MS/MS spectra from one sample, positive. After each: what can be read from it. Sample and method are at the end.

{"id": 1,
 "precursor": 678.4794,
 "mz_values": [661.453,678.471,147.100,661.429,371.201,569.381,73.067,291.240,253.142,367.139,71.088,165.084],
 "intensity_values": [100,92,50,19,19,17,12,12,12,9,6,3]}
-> Mass differences fit NH3 to 661.453. No confident formula. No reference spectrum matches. RT 30.7 min.

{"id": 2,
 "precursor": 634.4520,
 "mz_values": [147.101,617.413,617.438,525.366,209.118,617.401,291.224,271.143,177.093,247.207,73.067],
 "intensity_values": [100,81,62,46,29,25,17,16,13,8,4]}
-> The ion is C33H64NO10+. This scan alone may not settle the call. RT 30.7 min.

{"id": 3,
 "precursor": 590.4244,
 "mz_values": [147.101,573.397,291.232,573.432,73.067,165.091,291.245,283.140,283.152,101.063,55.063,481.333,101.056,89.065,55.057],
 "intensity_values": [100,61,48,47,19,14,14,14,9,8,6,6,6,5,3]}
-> [M+NH4]+ of C31H56O9; best candidate, uncertain: CCCCCCCCCc1ccc(OCCOCCOCCOCCOCCOCCOCCOCCO)cc1. This scan alone may not settle the call. RT 30.7 min.
Assigned peaks: 147.101 C7H15O3+; 165.091 C10H13O2+; 283.140 C11H23O8+; 291.232 C19H31O2+; 573.397 C31H57O9+ loss of NH3
Candidates for C31H56O9 [M+NH4]+, with the chance of each: CCCCCCCCCc1ccc(OCCOCCOCCOCCOCCOCCOCCOCCO)cc1 (0.63); other (0.37)

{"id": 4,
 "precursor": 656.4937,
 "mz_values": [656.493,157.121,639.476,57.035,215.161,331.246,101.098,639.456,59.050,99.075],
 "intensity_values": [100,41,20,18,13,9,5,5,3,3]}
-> Fragments with one fitting formula: 59.050 C3H7O+, 57.035 C3H5O+. No confident formula. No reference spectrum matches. RT 30.8 min.

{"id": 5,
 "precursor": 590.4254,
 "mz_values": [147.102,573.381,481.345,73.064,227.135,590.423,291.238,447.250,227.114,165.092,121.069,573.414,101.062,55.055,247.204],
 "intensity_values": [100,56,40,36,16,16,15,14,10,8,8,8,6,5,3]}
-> Tentative composition C31H60NO9+. This scan alone may not settle the call. RT 30.9 min.

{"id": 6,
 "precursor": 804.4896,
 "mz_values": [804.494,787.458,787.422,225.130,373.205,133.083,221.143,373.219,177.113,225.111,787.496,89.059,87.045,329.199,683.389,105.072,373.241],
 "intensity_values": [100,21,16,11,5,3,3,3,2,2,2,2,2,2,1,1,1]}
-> Fragments with one fitting formula: 89.059 C4H9O2+, 87.045 C4H7O2+. No confident formula. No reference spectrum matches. RT 30.9 min.

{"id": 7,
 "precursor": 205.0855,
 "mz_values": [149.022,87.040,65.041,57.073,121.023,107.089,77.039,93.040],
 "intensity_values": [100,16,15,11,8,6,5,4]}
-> The ion is C12H13O3+. This scan alone may not settle the call. RT 30.9 min.

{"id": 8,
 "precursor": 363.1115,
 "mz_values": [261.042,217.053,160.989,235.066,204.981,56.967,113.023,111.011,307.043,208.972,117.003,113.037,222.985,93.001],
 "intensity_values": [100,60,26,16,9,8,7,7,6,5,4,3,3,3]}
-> Reads as metal adduct ion. RT 30.9 min.

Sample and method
Source given for the study: vinegar
MS platform: Agilent 5977B,  TripleTOF5600
Material: commercial vinegar
Dataset: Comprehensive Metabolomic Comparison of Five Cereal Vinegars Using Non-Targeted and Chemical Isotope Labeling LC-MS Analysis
